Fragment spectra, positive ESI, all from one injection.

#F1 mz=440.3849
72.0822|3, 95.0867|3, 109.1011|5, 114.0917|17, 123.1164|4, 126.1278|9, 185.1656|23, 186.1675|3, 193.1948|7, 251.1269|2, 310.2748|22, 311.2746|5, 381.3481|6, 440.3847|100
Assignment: Best ion formula, uncertain: C25H50N3O3+. tR 4.6 min.
Peaks:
  95.0867 C7H11+
  109.1011 C8H13+
  114.0917 C6H12NO+
  123.1164 C9H15+
  126.1278 C8H16N+
  185.1656 C10H21N2O+
  193.1948 C14H25+
  310.2748 C19H36NO2+
  311.2746 C23H35+
  381.3481 C23H45N2O2+ (C2H5NO lost)
  440.3847 precursor

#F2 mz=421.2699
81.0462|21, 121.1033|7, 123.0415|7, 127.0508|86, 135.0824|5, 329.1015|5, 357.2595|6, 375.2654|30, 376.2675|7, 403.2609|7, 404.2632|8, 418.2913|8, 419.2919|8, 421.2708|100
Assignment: Composition C23H37N2O5+; not identified further. A better scan would help confirm this. tR 4.6 min.
Peaks:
  127.0508 C5H7N2O2+
  375.2654 C22H35N2O3+ (CH2O2 lost)
  403.2609 C23H35N2O4+ (H2O lost)
  421.2708 precursor

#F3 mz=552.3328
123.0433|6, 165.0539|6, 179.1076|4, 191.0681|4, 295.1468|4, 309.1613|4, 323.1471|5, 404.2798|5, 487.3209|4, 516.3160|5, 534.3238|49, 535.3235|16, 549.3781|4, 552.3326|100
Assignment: Best ion formula, uncertain: C33H46NO6+. A better scan would help confirm this. tR 5.2 min.
Peaks:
  179.1076 C11H15O2+
  404.2798 C24H38NO4+
  534.3238 C33H44NO5+ (H2O lost)
  552.3326 precursor

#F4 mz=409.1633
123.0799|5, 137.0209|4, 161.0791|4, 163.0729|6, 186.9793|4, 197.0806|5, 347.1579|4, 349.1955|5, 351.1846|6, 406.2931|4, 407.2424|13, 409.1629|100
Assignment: Best ion formula, uncertain: C22H26NaO6+. A better scan would help confirm this. tR 5.3 min.

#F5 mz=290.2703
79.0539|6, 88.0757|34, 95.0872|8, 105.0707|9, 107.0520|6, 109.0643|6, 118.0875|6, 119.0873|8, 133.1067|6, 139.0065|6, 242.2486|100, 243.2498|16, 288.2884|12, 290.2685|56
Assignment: Best ion formula, uncertain: C16H36NO3+. A better scan would help confirm this. tR 5.3 min.
Peaks:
  79.0539 C6H7+
  88.0757 C4H10NO+
  105.0707 C8H9+
  109.0643 C7H9O+
  118.0875 C5H12NO2+
  242.2486 C15H32NO+ (CH4O2 lost)
  290.2685 precursor

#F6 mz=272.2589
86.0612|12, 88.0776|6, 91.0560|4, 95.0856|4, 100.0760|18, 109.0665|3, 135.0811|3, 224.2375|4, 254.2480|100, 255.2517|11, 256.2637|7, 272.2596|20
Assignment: C16H34NO2+; most likely C16H33NO2 as [M+H]+. No structure assigned. tR 5.4 min.
Peaks:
  86.0612 C4H8NO+
  95.0856 C7H11+
  100.0760 C5H10NO+
  224.2375 C15H30N+ (CH4O2 lost)
  254.2480 C16H32NO+ (H2O lost)
  272.2596 precursor
Chance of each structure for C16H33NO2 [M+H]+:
  CCCCCCCCCCCCN1CCOC(O)C1 (in silico) 0.11
  not listed 0.89

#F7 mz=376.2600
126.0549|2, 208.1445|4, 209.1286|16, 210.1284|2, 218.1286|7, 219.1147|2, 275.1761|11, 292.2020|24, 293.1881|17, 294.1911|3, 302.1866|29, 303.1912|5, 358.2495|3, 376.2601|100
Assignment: Likely CC(C)(C)C(=O)Nc1cc(NC(=O)C(C)(C)C)cc(NC(=O)C(C)(C)C)c1 (C21H33N3O3, [M+H]+). Class: Benzene and substituted derivatives. tR 5.5 min.
Peaks:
  126.0549 C6H8NO2+
  208.1445 C11H18N3O+
  209.1286 C11H17N2O2+
  218.1286 C12H16N3O+
  275.1761 C16H23N2O2+ from *c1cc(NC(=O)C(C)(C)C)cc(NC(=O)C(C)(C)C)c1
  292.2020 C16H26N3O2+ from *Nc1cc(NC(=O)C(C)(C)C)cc(NC(=O)C(C)(C)C)c1
  302.1866 C17H24N3O2+ (C4H10O lost)
  358.2495 C21H32N3O2+ (H2O lost)
  376.2601 precursor
Chance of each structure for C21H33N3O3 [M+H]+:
  CC(C)(C)C(=O)Nc1cc(NC(=O)C(C)(C)C)cc(NC(=O)C(C)(C)C)c1 0.71
  not listed 0.29

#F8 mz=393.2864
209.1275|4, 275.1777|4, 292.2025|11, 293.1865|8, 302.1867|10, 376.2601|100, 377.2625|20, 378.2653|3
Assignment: Tentatively CC(C)(C)C(=O)Nc1cc(NC(=O)C(C)(C)C)cc(NC(=O)C(C)(C)C)c1 (C21H33N3O3, [M+NH4]+). Class: Benzene and substituted derivatives. tR 5.5 min.
Peaks:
  292.2025 C16H26N3O2+
  293.1865 C16H25N2O3+
  376.2601 C21H34N3O3+ (NH3 lost)
Chance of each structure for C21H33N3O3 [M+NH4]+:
  CC(C)(C)C(=O)Nc1cc(NC(=O)C(C)(C)C)cc(NC(=O)C(C)(C)C)c1 0.67
  N-[3,5-bis(2-methylbutanoylamino)phenyl]-2-methylbutanamide, CCC(C)C(=O)Nc1cc(NC(=O)C(C)CC)cc(NC(=O)C(C)CC)c1 0.05
  not listed 0.28

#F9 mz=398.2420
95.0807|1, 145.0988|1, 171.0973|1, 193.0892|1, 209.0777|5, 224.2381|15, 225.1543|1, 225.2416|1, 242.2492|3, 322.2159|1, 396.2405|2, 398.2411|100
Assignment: Best ion formula, uncertain: C21H33N3NaO3+. This ion alone may not settle the call. tR 5.6 min.
Peaks:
  224.2381 C15H30N+
  322.2159 C20H29NNaO+ (CH4N2O2 lost)
  398.2411 precursor

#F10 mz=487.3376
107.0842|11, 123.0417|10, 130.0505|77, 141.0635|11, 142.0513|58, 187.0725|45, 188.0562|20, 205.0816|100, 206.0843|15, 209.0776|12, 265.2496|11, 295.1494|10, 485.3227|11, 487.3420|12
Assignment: C25H47N2O7+; most likely C25H46N2O7 as [M+H]+. No structure assigned. Class: Carboxylic acids and derivatives. tR 5.9 min.
Peaks:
  130.0505 C5H8NO3+
  187.0725 C7H11N2O4+
  188.0562 C7H10NO5+
  205.0816 C7H13N2O5+
  209.0776 C6H13N2O6+
  487.3420 precursor
Chance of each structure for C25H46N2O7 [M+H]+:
  CCCCCCC(O)CCCCCCCCCCC(=O)NC(CCC(=O)NCC(=O)O)C(=O)O (in silico) 0.17
  not listed 0.83

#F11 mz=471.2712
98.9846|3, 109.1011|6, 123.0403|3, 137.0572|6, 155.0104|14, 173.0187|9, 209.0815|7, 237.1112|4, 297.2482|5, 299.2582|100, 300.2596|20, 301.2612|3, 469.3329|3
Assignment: Tentatively the lipid LPG 15:0 (C21H43O9P, [M+H]+). A better scan would help confirm this. tR 6.3 min.
Peaks:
  109.1011 C8H13+
  155.0104 C3H8O5P+
  209.0815 C11H13O4+
  299.2582 C18H35O3+

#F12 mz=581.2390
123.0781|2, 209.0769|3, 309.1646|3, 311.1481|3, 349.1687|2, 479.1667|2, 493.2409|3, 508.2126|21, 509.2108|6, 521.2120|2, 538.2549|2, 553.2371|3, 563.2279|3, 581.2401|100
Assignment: Composition C33H33N4O6+; not identified further. A better scan would help confirm this. tR 6.4 min.
Peaks:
  209.0769 C6H13N2O6+
  309.1646 C24H21+
  311.1481 C14H21N3O5+•
  349.1687 C22H23NO3+•
  508.2126 C32H30NO5+ (CH3N3O lost)
  563.2279 C33H31N4O5+ (H2O lost)
  581.2401 precursor
Chance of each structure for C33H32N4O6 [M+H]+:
  CCC1=C(C)c2cc3nc(cc4[nH]c(c5c6[nH]c(cc1n2)c(C)c6C(=O)OC5=O)C(CCC(=O)O)C4C)C(C)=C3C(C)=O 0.10
  CCC1=C(C)c2cc3nc(cc4[nH]c(c5c6[nH]c(cc1n2)c(C)c6C(=O)OC5=O)C(CCC(=O)OC)C4C)C(C)=C3C=O 0.09
  CCC1=C(C)c2cc3nc(cc4[nH]c(c5c6[nH]c(cc1n2)c(C)c6OC(=O)C5=O)C(CCC(=O)O)C4C)C(C)=C3C1CO1 (in silico) 0.05
  not listed 0.76

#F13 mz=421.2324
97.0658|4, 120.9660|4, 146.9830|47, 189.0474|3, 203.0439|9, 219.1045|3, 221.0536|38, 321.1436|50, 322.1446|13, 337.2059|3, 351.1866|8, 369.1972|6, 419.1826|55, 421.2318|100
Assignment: Composition C18H39NaO7P+; not identified further. A better scan would help confirm this. tR 6.7 min.

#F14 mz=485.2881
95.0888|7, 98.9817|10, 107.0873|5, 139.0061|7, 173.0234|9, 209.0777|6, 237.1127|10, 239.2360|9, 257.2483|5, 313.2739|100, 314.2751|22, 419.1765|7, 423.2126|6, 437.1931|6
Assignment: Likely the lipid LPG 16:0 (C22H45O9P, [M+H]+). tR 6.7 min.
Peaks:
  257.2483 C16H33O2+
  313.2739 C19H37O3+

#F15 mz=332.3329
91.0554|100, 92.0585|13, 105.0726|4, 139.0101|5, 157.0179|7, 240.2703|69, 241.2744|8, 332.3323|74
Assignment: [M]+ of C23H42N; probably Benzyl-dimethyl-tetradecylammonium, CCCCCCCCCCCCCC[N+](C)(C)Cc1ccccc1 or a near isomer. Class: Benzene and substituted derivatives. A better scan would help confirm this. tR 7.0 min.
Peaks:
  91.0554 C7H7+
  332.3323 precursor
Chance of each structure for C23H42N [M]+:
  Benzyl-dimethyl-tetradecylammonium, CCCCCCCCCCCCCC[N+](C)(C)Cc1ccccc1 0.86
  not listed 0.14

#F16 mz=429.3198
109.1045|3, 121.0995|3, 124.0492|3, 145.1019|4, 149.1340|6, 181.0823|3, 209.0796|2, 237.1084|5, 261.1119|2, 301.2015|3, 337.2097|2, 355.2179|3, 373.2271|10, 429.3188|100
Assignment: Small ions: 145.1019 C11H13+. No confident formula. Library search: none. tR 7.2 min.

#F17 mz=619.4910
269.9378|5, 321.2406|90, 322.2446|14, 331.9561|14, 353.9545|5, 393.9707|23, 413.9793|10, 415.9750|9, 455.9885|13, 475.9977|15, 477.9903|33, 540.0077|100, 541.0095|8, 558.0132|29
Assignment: Composition C36H68NaO6+; not identified further. A better scan would help confirm this. Some main peaks are unassigned, so the spectrum may be mixed. tR 7.3 min.

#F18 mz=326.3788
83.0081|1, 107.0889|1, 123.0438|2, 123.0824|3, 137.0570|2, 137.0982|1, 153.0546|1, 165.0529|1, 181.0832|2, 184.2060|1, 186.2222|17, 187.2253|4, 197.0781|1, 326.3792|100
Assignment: Tentatively Didecyl-dimethylammonium, CCCCCCCCCC[N+](C)(C)CCCCCCCCCC or a related isomer (C22H48N, [M]+). Class: Organonitrogen compounds. A better scan would help confirm this. tR 7.4 min.
Peaks:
  184.2060 C12H26N+
  186.2222 C12H28N+
  326.3792 precursor
Chance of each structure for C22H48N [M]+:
  Didecyl-dimethylammonium, CCCCCCCCCC[N+](C)(C)CCCCCCCCCC 0.59
  not listed 0.41

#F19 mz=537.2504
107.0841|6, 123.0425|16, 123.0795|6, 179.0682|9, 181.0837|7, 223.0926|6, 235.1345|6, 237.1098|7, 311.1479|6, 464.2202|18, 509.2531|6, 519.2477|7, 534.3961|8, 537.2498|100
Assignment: Best ion formula, uncertain: C32H33N4O4+. A better scan would help confirm this. tR 7.5 min.

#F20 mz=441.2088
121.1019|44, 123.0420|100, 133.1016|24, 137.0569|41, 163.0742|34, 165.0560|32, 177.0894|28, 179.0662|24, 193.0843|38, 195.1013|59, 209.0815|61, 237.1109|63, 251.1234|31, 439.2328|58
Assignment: Small ions: 133.1016 C10H13+, 121.1019 C9H13+. No confident formula. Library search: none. tR 7.6 min.

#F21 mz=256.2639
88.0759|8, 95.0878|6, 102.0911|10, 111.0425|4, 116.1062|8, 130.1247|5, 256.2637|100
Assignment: Composition C16H34NO+; not identified further. A better scan would help confirm this. tR 7.7 min.

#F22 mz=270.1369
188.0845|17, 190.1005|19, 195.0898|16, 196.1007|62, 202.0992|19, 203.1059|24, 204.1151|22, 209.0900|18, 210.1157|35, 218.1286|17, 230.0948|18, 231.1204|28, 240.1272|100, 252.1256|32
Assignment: Losses from the precursor: H2O to 252.1256, CH2O to 240.1272, C2H4O2 to 210.1157. Formula candidates: C12H21N3O2P+ (69% of fragment height). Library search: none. tR 7.9 min.

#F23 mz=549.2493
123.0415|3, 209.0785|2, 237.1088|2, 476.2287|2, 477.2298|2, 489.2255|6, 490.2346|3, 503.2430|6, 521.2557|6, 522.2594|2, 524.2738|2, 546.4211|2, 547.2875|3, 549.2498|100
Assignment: Best ion formula, uncertain: C32H37O8+. tR 8.3 min.

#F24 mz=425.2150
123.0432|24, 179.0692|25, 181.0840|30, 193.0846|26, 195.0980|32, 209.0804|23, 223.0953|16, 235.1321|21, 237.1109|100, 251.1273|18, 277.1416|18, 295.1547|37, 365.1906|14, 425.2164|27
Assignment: C20H34NaO8+; most likely C20H34O8 as [M+Na]+. No structure assigned. tR 8.9 min.
Peaks:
  179.0692 C8H12NaO3+
  181.0840 C8H14NaO3+
  193.0846 C9H14NaO3+
  209.0804 C11H13O4+
  223.0953 C10H16NaO4+
  277.1416 C14H22NaO4+
  295.1547 C16H23O5+
  425.2164 precursor

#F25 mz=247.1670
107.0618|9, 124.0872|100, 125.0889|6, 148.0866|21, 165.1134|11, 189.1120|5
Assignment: Best ion formula, uncertain: C12H19N6+. tR 8.9 min.
Peaks:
  124.0872 C6H10N3+
  148.0866 C8H10N3+ (C4H9N3 lost)
  165.1134 C8H13N4+ (C4H6N2 lost)

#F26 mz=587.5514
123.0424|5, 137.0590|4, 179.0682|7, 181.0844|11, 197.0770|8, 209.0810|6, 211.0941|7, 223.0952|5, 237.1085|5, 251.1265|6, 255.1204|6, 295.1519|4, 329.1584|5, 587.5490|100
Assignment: Best ion formula, uncertain: C36H72N2NaO2+. This ion alone may not settle the call. tR 9.0 min.

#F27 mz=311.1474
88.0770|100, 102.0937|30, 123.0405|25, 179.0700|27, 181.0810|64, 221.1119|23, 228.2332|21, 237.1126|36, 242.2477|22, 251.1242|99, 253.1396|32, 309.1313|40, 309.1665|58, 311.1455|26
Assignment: Best ion formula, uncertain: C14H24NaO6+. A better scan would help confirm this. Some main peaks are unassigned, so the spectrum may be mixed. tR 9.1 min.

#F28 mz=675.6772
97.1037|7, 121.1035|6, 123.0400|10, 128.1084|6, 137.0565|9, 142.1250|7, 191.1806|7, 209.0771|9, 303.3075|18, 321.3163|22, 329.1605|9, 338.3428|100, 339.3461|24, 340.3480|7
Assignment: Best ion formula, uncertain: C44H87N2O2+. tR 9.2 min.
Peaks:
  191.1806 C14H23+
  321.3163 C22H41O+
  338.3428 C22H44NO+

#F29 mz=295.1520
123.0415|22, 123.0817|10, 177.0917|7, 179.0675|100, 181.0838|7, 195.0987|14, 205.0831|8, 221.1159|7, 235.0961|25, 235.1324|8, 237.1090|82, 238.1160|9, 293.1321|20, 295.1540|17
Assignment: Best ion formula, uncertain: C14H24NaO5+. tR 9.2 min.
Peaks:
  123.0817 C8H11O+
  177.0917 C11H13O2+
  179.0675 C8H12NaO3+
  181.0838 C8H14NaO3+
  195.0987 C9H16NaO3+
  205.0831 C10H14NaO3+ (C4H10O2 lost)
  221.1159 C11H18NaO3+ (C3H6O2 lost)
  295.1540 precursor
Chance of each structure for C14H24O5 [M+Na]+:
  1,2-bis[(4S)-2,2-dimethyl-1,3-dioxolan-4-yl]but-3-en-2-ol, C=CC(O)(CC1COC(C)(C)O1)C1COC(C)(C)O1 0.16
  not listed 0.84

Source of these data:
Sample origin: Rhinoceros unicornis
Acquired on: maXis
Study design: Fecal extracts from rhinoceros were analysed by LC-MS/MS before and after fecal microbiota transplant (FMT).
Material: feces
Method: maXis C18 UHPLC positive
Extract: methanol
Project: SD Zoo - Rhino FMT - Maxis
Accession: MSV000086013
